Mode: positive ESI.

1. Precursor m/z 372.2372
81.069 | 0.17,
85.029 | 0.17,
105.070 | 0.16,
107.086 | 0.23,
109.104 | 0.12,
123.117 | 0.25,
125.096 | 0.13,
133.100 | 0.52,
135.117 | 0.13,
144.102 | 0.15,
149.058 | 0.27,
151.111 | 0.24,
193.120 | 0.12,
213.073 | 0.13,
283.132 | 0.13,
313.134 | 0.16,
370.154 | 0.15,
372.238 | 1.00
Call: Best ion formula, uncertain: C19H34NO6+. Eluted at 3.5 min.

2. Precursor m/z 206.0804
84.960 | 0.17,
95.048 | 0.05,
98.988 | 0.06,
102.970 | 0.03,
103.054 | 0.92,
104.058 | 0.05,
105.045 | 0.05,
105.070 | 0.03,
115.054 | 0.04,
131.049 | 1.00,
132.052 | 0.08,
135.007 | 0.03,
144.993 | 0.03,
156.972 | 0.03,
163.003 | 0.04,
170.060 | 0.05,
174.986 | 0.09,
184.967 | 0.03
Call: The ion is C11H12NO3+. This scan alone may not settle the call. (p = 0.96). Eluted at 3.3 min.
Peak formulas, by exact mass: 95.048 C6H7O+; 103.054 C8H7+; 131.049 C9H7O+; 170.060 C11H8NO+

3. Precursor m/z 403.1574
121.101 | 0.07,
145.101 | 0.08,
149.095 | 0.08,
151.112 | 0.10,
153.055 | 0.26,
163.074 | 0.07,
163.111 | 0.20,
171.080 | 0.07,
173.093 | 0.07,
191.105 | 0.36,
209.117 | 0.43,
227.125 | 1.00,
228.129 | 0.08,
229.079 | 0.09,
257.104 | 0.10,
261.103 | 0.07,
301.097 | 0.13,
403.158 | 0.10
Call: Best ion formula, uncertain: C16H28NaO10+. This scan alone may not settle the call. (p = 0.90). Eluted at 3.2 min.
Peak formulas, by exact mass: 121.101 C9H13+; 145.101 C11H13+; 149.095 C10H13O+; 153.055 C8H9O3+; 163.111 C11H15O+; 171.080 C12H11O+; 173.093 C10H14NaO+; 191.105 C12H15O2+; 209.117 C12H17O3+; 227.125 C10H20NaO4+; 403.158 precursor

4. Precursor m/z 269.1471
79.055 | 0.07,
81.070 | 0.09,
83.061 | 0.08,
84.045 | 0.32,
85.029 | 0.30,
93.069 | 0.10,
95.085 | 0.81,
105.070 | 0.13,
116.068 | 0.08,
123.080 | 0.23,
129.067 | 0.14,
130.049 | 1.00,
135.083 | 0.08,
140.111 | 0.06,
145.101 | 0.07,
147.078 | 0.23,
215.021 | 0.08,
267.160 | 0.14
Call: Best ion formula, uncertain: C13H21N2O4+. This scan alone may not settle the call. (p = 0.69). Eluted at 3.2 min.
Peak formulas, by exact mass: 81.070 C6H9+; 83.061 C4H7N2+; 84.045 C4H6NO+; 85.029 C4H5O2+; 93.069 C7H9+; 95.085 C7H11+; 105.070 C8H9+; 123.080 C8H11O+; 130.049 C5H8NO3+; 145.101 C11H13+

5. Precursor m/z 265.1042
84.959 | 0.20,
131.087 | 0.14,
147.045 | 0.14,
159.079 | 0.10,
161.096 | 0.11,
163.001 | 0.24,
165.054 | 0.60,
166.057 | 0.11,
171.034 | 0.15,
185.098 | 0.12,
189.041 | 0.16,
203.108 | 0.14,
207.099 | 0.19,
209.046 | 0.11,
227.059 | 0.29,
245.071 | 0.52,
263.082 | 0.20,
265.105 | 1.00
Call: Best ion formula, uncertain: C12H18NaO5+. This scan alone may not settle the call. Eluted at 3.5 min.

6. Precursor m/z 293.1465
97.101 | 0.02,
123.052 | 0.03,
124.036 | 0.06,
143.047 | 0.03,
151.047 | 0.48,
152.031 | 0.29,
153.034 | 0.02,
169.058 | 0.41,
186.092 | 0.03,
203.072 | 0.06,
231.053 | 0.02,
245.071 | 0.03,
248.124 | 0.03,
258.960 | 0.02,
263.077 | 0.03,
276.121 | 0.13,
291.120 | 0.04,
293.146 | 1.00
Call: A weak lead: FA 8:1 amide of glutamine, C13H22N2O4, [M+Na]+. (p = 0.54). Eluted at 3.5 min.
Peak formulas, by exact mass: 97.101 C7H13+; 123.052 C4H8N2NaO+; 124.036 C4H7NNaO2+; 143.047 C8H8NaO+; 151.047 C5H8N2NaO2+; 152.031 C5H7NNaO3+; 169.058 C5H10N2NaO3+; 248.124 C12H19NNaO3+; 276.121 C13H19NNaO4+; 293.146 precursor

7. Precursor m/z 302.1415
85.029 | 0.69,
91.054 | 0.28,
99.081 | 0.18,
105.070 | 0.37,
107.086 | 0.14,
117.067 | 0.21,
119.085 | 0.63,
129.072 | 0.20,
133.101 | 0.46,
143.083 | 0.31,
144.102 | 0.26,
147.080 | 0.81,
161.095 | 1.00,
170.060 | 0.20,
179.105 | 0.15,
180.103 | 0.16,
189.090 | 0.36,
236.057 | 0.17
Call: Best ion formula, uncertain: C14H24NO4S+. (p = 0.50). Eluted at 3.3 min.
Peak formulas, by exact mass: 85.029 C4H5O2+; 91.054 C7H7+; 99.081 C6H11O+; 105.070 C8H9+; 119.085 C9H11+; 129.072 C7H13S+; 133.101 C10H13+; 147.080 C10H11O+; 161.095 C11H13O+; 170.060 C11H8NO+; 179.105 C11H15O2+; 189.090 C12H13O2+

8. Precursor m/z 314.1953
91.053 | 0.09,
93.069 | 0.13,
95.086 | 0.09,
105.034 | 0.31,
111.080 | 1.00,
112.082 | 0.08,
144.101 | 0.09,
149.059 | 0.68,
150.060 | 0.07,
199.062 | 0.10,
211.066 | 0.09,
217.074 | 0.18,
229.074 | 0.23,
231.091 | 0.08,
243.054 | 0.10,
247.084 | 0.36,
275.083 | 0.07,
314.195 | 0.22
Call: Best ion formula, uncertain: C16H28NO5+. Another ion of the same compound would help confirm this. (p = 0.81). Eluted at 3.2 min.
Peak formulas, by exact mass: 91.053 C7H7+; 93.069 C7H9+; 105.034 C7H5O+; 111.080 C7H11O+; 144.101 C7H14NO2+; 149.059 C9H9O2+; 314.195 precursor

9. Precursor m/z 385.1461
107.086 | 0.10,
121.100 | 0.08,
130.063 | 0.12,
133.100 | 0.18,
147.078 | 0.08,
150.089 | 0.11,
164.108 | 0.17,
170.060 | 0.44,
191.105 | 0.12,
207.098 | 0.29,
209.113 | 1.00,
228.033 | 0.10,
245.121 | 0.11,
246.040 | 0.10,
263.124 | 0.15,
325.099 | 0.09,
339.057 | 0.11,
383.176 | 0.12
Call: Best ion formula, uncertain: C16H26NaO9+. (p = 0.81). Eluted at 3.4 min.
Peak formulas, by exact mass: 107.086 C8H11+; 121.100 C9H13+; 133.100 C10H13+; 147.078 C8H12NaO+; 191.105 C12H15O2+; 207.098 C10H16NaO3+; 209.113 C10H18NaO3+; 263.124 C13H20NaO4+

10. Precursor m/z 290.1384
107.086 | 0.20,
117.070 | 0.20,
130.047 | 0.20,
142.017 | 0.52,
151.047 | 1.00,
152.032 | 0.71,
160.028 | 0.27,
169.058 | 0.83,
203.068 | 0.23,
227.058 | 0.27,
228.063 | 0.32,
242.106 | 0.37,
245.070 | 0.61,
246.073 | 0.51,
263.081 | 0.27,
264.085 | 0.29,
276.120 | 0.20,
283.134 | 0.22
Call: Small ions: 117.070 C9H9+. Eluted at 3.5 min.

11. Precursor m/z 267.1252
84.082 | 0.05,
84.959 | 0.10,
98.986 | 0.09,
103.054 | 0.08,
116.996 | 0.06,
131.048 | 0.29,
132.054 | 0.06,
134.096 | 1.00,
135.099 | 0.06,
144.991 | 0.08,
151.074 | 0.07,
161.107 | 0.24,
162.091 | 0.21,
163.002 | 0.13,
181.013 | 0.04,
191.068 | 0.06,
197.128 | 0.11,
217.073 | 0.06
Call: Small ions: 161.107 C10H13N2+, 134.096 C9H12N+, 103.054 C8H7+. Ranked ion formulas (unconfirmed): C14H20ClN2O+ (50% of fragment height). Eluted at 3.3 min.

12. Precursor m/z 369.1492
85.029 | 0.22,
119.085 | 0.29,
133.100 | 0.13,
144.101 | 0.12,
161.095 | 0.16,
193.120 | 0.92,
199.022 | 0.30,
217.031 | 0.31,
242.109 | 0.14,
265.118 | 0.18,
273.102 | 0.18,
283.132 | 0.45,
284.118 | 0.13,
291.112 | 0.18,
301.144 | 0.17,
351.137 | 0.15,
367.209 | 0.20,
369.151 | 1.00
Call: Best ion formula, uncertain: C16H26NaO8+. (p = 0.64). Eluted at 3.5 min.
Peak formulas, by exact mass: 85.029 C4H5O2+; 119.085 C9H11+; 133.100 C10H13+; 161.095 C11H13O+; 193.120 C10H18NaO2+; 199.022 C6H8NaO6+; 217.031 C6H10NaO7+; 369.151 precursor

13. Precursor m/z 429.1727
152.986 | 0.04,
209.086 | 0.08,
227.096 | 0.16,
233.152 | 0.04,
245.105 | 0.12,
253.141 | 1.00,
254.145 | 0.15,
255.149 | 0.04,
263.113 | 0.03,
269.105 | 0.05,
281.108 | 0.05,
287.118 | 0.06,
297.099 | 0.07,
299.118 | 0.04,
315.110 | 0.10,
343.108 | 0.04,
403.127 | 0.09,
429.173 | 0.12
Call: Ion C18H30NaO10+, likely [M+Na]+ of C18H30O10; structure open. This scan alone may not settle the call. (p = 0.88). Eluted at 3.6 min.
Peak formulas, by exact mass: 253.141 C12H22NaO4+; 429.173 precursor

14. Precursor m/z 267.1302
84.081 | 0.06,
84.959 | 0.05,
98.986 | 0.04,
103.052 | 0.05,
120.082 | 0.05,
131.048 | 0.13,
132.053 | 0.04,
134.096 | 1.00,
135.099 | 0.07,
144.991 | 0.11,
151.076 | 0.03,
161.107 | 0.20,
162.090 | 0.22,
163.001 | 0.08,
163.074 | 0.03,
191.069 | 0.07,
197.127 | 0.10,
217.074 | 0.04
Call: Small ions: 84.081 C5H10N+. Eluted at 3.3 min.

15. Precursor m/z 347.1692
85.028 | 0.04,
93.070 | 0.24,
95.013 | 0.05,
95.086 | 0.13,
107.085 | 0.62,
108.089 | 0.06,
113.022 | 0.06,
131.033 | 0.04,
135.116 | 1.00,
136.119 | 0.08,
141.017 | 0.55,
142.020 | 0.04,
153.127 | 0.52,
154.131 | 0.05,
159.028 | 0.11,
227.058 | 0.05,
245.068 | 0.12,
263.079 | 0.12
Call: Ion C16H27O8+, likely [M+H]+ of C16H26O8; structure open. (p = 0.86). Eluted at 3.5 min.
Peak formulas, by exact mass: 85.028 C4H5O2+; 93.070 C7H9+; 95.013 C5H3O2+; 95.086 C7H11+; 107.085 C8H11+; 113.022 C5H5O3+; 131.033 C5H7O4+; 135.116 C10H15+; 141.017 C6H5O4+; 153.127 C10H17O+; 159.028 C6H7O5+

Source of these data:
Organism or sample type: Homo sapiens
Acquired on: impact
Method: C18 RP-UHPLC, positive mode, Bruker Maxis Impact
Clinical group: type 1 diabetes
Material: Urine
Project: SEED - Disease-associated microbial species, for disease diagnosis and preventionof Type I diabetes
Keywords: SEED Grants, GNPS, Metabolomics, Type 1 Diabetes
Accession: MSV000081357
